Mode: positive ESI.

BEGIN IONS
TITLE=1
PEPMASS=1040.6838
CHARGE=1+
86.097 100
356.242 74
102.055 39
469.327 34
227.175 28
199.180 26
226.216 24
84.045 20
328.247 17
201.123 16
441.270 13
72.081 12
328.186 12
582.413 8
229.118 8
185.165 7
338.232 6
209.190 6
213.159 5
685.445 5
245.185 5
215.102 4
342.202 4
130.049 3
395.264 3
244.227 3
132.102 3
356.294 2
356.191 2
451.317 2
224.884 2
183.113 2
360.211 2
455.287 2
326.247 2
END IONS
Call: Tentatively CCCCCCCCCCCC(O)CC(=O)NC(CCC(=O)O)C(=O)NC(CC(C)C)C(=O)NC(CC(C)C)C(=O)NC(C(=O)NC(CC(=O)O)C(=O)NC(CC(C)C)C(=O)NC(CC(C)C)C(=O)O)C(C)C or a related isomer (C52H93N7O14, [M+H]+). Observed at 355 s.
Chance of each structure for C52H93N7O14 [M+H]+: CC(C)CCCCCCCCC(O)CC(=O)NC(CCC(=O)O)C(=O)NC(CC(C)C)C(=O)NC(CC(C)C)C(=O)NC(C(=O)NC(CC(=O)O)C(=O)NC(CC(C)C)C(=O)NC(CC(C)C)C(=O)O)C(C)C, p=14%; Gageostatin A, CCC(C)CCCCCCCC(O)CC(=O)NC(CCC(=O)O)C(=O)NC(CC(C)C)C(=O)NC(CC(C)C)C(=O)NC(C(=O)NC(CC(=O)O)C(=O)NC(CC(C)C)C(=O)NC(CC(C)C)C(=O)O)C(C)C, p=8%; CCCCCCCCCCCC(O)CC(=O)NC(CCC(=O)O)C(=O)NC(CC(C)C)C(=O)NC(CC(C)C)C(=O)NC(C(=O)NC(CC(=O)O)C(=O)NC(CC(C)C)C(=O)NC(CC(C)C)C(=O)O)C(C)C, p=7%; none of these, p=71%
Fragment ions: 685.445 C39H61N2O8+; 469.327 C25H45N2O6+; 356.242 C17H32N4O4+•; 338.232 C19H32NO4+; 328.186 C15H26N3O5+; 229.118 C10H17N2O4+; 227.175 C12H23N2O2+; 226.216 C14H28NO+; 215.102 C9H15N2O4+; 213.159 C11H21N2O2+; 209.190 C14H25O+; 201.123 C9H17N2O3+; 199.180 C11H23N2O+; 185.165 C10H21N2O+; 102.055 C4H8NO2+; 86.097 C5H12N+; 84.045 C4H6NO+; 72.081 C4H10N+

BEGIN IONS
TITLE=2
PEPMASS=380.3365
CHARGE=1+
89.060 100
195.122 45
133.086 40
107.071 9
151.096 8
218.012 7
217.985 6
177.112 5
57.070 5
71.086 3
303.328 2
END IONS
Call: Tentatively 3,6,9,12-Tetraoxatetracosan-1-ol, CCCCCCCCCCCCOCCOCCOCCOCCO or a related isomer (C20H42O5, [M+NH4]+). Class: Organooxygen compounds. Observed at 356 s.
Chance of each structure for C20H42O5 [M+NH4]+: 3,6,9,12-Tetraoxatetracosan-1-ol, CCCCCCCCCCCCOCCOCCOCCOCCO, p=69%; 2-[2-[2-(2-dodecan-2-yloxyethoxy)ethoxy]ethoxy]ethanol, CCCCCCCCCCC(C)OCCOCCOCCOCCO, p=9%; 2-[2-[2-(2-dodecan-3-yloxyethoxy)ethoxy]ethoxy]ethanol, CCCCCCCCCC(CC)OCCOCCOCCOCCO, p=6%; none of these, p=16%
Fragment ions: 195.122 C8H19O5+; 151.096 C6H15O4+; 107.071 C4H11O3+; 57.070 C4H9+

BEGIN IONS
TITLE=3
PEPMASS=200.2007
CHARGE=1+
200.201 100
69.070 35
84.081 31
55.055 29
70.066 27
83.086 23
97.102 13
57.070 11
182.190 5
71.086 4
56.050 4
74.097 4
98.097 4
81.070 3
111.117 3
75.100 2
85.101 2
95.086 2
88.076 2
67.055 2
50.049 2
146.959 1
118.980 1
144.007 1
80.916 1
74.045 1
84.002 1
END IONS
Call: Ion C12H26NO+, likely [M+H]+ of C12H25NO; structure open. Observed at 356 s.
Fragment ions: 200.201 C12H26NO+ precursor; 182.190 C12H24N+ loss of H2O; 111.117 C8H15+ loss of C4H11NO; 98.097 C6H12N+; 97.102 C7H13+; 95.086 C7H11+; 88.076 C4H10NO+; 85.101 C6H13+; 84.081 C5H10N+; 83.086 C6H11+; 81.070 C6H9+; 74.097 C4H12N+; 71.086 C5H11+; 70.066 C4H8N+; 69.070 C5H9+; 67.055 C5H7+; 57.070 C4H9+; 56.050 C3H6N+; 55.055 C4H7+

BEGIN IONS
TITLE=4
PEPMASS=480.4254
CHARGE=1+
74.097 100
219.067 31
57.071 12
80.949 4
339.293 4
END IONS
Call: Ion formula probably C26H58NO6+. Class: Organooxygen compounds. This scan alone may not settle the call. Observed at 356 s.
Fragment ions: 57.071 C4H9+

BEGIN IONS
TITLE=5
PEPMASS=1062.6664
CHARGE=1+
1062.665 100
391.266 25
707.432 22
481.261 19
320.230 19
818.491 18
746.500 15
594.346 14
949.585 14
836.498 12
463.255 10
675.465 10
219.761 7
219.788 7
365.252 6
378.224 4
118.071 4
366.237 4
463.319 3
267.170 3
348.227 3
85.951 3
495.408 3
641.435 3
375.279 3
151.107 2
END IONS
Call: Tentatively CC(C)CCCCCCCCC(O)CC(=O)NC(CCC(=O)O)C(=O)NC(CC(C)C)C(=O)NC(CC(C)C)C(=O)NC(C(=O)NC(CC(=O)O)C(=O)NC(CC(C)C)C(=O)NC(CC(C)C)C(=O)O)C(C)C or a related isomer (C52H93N7O14, [M+Na]+). Observed at 356 s.
Fragment ions: 1062.665 C52H93N7NaO14+ precursor; 495.408 C33H53NO2+•; 391.266 C16H35N6O5+; 375.279 C26H35N2+; 267.170 C12H21N5O2+•

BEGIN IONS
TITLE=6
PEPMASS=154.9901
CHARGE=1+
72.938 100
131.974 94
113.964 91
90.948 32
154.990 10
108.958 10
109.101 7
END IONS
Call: Reads as inorganic or metal-containing ion. Observed at 358 s.

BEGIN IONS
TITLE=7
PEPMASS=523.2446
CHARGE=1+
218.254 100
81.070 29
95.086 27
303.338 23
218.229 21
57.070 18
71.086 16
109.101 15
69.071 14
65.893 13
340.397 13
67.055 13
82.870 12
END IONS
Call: Small ions: 109.101 C8H13+, 95.086 C7H11+, 81.070 C6H9+, 71.086 C5H11+, 67.055 C5H7+, 57.070 C4H9+. No confident formula. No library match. Observed at 358 s.

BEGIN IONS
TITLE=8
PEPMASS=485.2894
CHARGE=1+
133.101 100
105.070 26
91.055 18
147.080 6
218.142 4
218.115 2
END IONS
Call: Likely CCCc1ccc(C2OC(C(O)CO)C3OC(c4ccc(CCC)cc4)OC(CCC)C3O2)cc1 (C29H40O6, [M+H]+). Class: Benzene and substituted derivatives. Observed at 358 s.
Chance of each structure for C29H40O6 [M+H]+: CCCc1ccc(C2OC(C(O)CO)C3OC(c4ccc(CCC)cc4)OC(CCC)C3O2)cc1, p=87%; none of these, p=13%
Fragment ions: 147.080 C10H11O+; 133.101 C10H13+; 105.070 C8H9+; 91.055 C7H7+ benzyl/tropylium

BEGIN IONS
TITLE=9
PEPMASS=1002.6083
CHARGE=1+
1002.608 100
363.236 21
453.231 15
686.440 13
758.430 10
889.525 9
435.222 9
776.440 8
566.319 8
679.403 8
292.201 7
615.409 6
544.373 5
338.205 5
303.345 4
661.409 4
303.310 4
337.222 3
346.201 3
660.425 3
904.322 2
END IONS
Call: Ion C49H85N7NaO13+, likely [M+Na]+ of C49H85N7O13; structure open. Observed at 359 s.
Chance of each structure for C49H85N7O13 [M+Na]+: CC(C)CCCCCCCC1CC(=O)NC(CCC(=O)O)C(=O)NC(CC(C)C)C(=O)NC(CC(C)C)C(=O)NC(C)C(=O)NC(CC(=O)O)C(=O)NC(CC(C)C)C(=O)NC(CC(C)C)C(=O)O1 (in silico), p=9%; CCC(C)CCCCCCC1CC(=O)NC(CCC(=O)O)C(=O)NC(CC(C)C)C(=O)NC(CC(C)C)C(=O)NC(C)C(=O)NC(CC(=O)O)C(=O)NC(CC(C)C)C(=O)NC(CC(C)C)C(=O)O1 (in silico), p=8%; none of these, p=83%
Fragment ions: 1002.608 C49H85N7NaO13+ precursor; 889.525 C43H74N6NaO12+; 661.409 C39H58NaO7+

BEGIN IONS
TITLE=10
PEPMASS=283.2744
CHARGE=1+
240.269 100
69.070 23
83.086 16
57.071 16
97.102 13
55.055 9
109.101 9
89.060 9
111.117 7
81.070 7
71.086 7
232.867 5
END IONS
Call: Ion C17H35N2O+, likely [M+H]+ of C17H34N2O; structure open. Observed at 359 s.
Chance of each structure for C17H34N2O [M+H]+: [(Z)-hexadec-7-enyl]urea, CCCCCCCCC=CCCCCCCNC(N)=O, p=44%; none of these, p=56%
Fragment ions: 240.269 C16H34N+ loss of HNCO; 111.117 C8H15+; 109.101 C8H13+; 97.102 C7H13+; 83.086 C6H11+; 81.070 C6H9+; 71.086 C5H11+; 69.070 C5H9+; 57.071 C4H9+; 55.055 C4H7+

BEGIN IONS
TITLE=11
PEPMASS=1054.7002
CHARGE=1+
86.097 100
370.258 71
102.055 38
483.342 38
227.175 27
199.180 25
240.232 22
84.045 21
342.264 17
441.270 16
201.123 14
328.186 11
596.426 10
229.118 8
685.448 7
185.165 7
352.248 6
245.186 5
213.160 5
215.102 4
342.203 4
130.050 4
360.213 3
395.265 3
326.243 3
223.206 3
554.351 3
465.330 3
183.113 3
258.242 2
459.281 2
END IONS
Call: Tentatively CCC(C)CCCCCCCCC(O)CC(=O)NC(CCC(=O)O)C(=O)NC(CC(C)C)C(=O)NC(CC(C)C)C(=O)NC(C(=O)NC(CC(=O)O)C(=O)NC(CC(C)C)C(=O)NC(CC(C)C)C(=O)O)C(C)C or a related isomer (C53H95N7O14, [M+H]+). Class: Carboxylic acids and derivatives. Observed at 360 s.
Chance of each structure for C53H95N7O14 [M+H]+: CCC(C)CCCCCCCCC(O)CC(=O)NC(CCC(=O)O)C(=O)NC(CC(C)C)C(=O)NC(CC(C)C)C(=O)NC(C(=O)NC(CC(=O)O)C(=O)NC(CC(C)C)C(=O)NC(CC(C)C)C(=O)O)C(C)C, p=19%; CC(C)CCCCCCCCCC(O)CC(=O)NC(CCC(=O)O)C(=O)NC(CC(C)C)C(=O)NC(CC(C)C)C(=O)NC(C(=O)NC(CC(=O)O)C(=O)NC(CC(C)C)C(=O)NC(CC(C)C)C(=O)O)C(C)C, p=12%; Gageostatin B, CCC(C)CC(C)CCCCCC(O)CC(=O)NC(CCC(=O)O)C(=O)NC(CC(C)C)C(=O)NC(CC(C)C)C(=O)NC(C(=O)NC(CC(=O)O)C(=O)NC(CC(C)C)C(=O)NC(CC(C)C)C(=O)O)C(C)C, p=5%; none of these, p=64%
Fragment ions: 352.248 C20H34NO4+; 342.264 C19H36NO4+; 342.203 C16H28N3O5+; 245.186 C12H25N2O3+; 240.232 C15H30NO+; 229.118 C10H17N2O4+; 227.175 C12H23N2O2+; 213.160 C11H21N2O2+; 201.123 C9H17N2O3+; 199.180 C11H23N2O+; 185.165 C10H21N2O+; 102.055 C4H8NO2+; 86.097 C5H12N+; 84.045 C4H6NO+

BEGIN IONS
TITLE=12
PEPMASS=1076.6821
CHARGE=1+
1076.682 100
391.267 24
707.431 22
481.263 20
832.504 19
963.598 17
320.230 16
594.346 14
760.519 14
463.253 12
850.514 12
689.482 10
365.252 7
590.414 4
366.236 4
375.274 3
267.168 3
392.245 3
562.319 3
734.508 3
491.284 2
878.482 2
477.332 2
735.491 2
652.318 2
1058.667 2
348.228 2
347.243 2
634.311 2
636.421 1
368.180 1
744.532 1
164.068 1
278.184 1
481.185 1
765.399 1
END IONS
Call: Tentatively CCC(C)CCCCCCCCC(O)CC(=O)NC(CCC(=O)O)C(=O)NC(CC(C)C)C(=O)NC(CC(C)C)C(=O)NC(C(=O)NC(CC(=O)O)C(=O)NC(CC(C)C)C(=O)NC(CC(C)C)C(=O)O)C(C)C or a related isomer (C53H95N7O14, [M+Na]+). Class: Carboxylic acids and derivatives. Observed at 360 s.
Chance of each structure for C53H95N7O14 [M+Na]+: CC(C)CCCCCCCCCC(O)CC(=O)NC(CCC(=O)O)C(=O)NC(CC(C)C)C(=O)NC(CC(C)C)C(=O)NC(C(=O)NC(CC(=O)O)C(=O)NC(CC(C)C)C(=O)NC(CC(C)C)C(=O)O)C(C)C, p=14%; CCC(C)CCCCCCCCC(O)CC(=O)NC(CCC(=O)O)C(=O)NC(CC(C)C)C(=O)NC(CC(C)C)C(=O)NC(C(=O)NC(CC(=O)O)C(=O)NC(CC(C)C)C(=O)NC(CC(C)C)C(=O)O)C(C)C, p=13%; Gageostatin B, CCC(C)CC(C)CCCCCC(O)CC(=O)NC(CCC(=O)O)C(=O)NC(CC(C)C)C(=O)NC(CC(C)C)C(=O)NC(C(=O)NC(CC(=O)O)C(=O)NC(CC(C)C)C(=O)NC(CC(C)C)C(=O)O)C(C)C, p=3%; none of these, p=70%
Fragment ions: 1076.682 C53H95N7NaO14+ precursor; 963.598 C47H84N6NaO13+; 744.532 C34H74N5O12+; 392.245 C23H30N5O+; 348.228 C19H30N3O3+; 278.184 C13H25N3NaO2+; 267.168 C12H24N2NaO3+

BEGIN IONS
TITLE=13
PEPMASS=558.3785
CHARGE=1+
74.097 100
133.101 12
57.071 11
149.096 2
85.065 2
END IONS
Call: Formula candidates: C33H52NO6+ (score 0.90, explains 80%). Under C33H52NO6+: fragments: 133.101 C10H13+, 74.097 C4H12N+, 57.071 C4H9+. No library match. Observed at 361 s.

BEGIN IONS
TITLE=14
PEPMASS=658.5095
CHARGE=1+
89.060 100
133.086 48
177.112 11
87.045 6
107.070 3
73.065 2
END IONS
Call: Ion C33H72NO11+, likely [M+NH4]+ of C33H68O11; structure open. Class: Organooxygen compounds. Observed at 361 s.
Chance of each structure for C33H68O11 [M+NH4]+: C13-Alcohol-10-ethoxylate, CCCCCCCCCCCCCOCCOCCOCCOCCOCCOCCOCCOCCOCCOCCO, p=23%; CCCCCCCCCCCC(C)OCCOCCOCCOCCOCCOCCOCCOCCOCCOCCO, p=20%; CC(C)CCCCCCCCCCOCCOCCOCCOCCOCCOCCOCCOCCOCCOCCO, p=5%; none of these, p=52%
Fragment ions: 177.112 C8H17O4+; 133.086 C6H13O3+; 89.060 C4H9O2+; 87.045 C4H7O2+

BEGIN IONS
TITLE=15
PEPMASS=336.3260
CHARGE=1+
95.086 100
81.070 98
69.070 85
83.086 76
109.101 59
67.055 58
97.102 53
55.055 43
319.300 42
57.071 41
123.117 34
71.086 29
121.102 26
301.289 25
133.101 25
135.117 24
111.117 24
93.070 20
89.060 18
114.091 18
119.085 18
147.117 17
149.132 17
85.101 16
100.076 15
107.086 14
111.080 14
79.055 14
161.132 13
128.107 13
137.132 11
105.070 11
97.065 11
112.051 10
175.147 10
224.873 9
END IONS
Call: A weak lead: FA 22:2 amide, C22H41NO, [M+H]+. Observed at 362 s.
Fragment ions: 319.300 C22H39O+ loss of NH3; 301.289 C22H37+ loss of H2O + NH3; 161.132 C12H17+; 149.132 C11H17+; 147.117 C11H15+; 137.132 C10H17+; 135.117 C10H15+; 133.101 C10H13+; 128.107 C7H14NO+; 123.117 C9H15+; 121.102 C9H13+; 119.085 C9H11+; 114.091 C6H12NO+; 111.117 C8H15+; 111.080 C7H11O+; 109.101 C8H13+; 107.086 C8H11+; 105.070 C8H9+; 100.076 C5H10NO+; 97.102 C7H13+; 97.065 C6H9O+; 95.086 C7H11+; 93.070 C7H9+; 85.101 C6H13+; 83.086 C6H11+; 81.070 C6H9+; 79.055 C6H7+; 71.086 C5H11+; 69.070 C5H9+; 67.055 C5H7+; 57.071 C4H9+; 55.055 C4H7+

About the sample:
Source: Bacillus subtilis
Mass spectrometer: Q Exactive HF
Preparation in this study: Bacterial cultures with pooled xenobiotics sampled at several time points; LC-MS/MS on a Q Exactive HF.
Time: time point 5
Method: Q Exactive HF
Treatment: control (no xenobiotics)
Data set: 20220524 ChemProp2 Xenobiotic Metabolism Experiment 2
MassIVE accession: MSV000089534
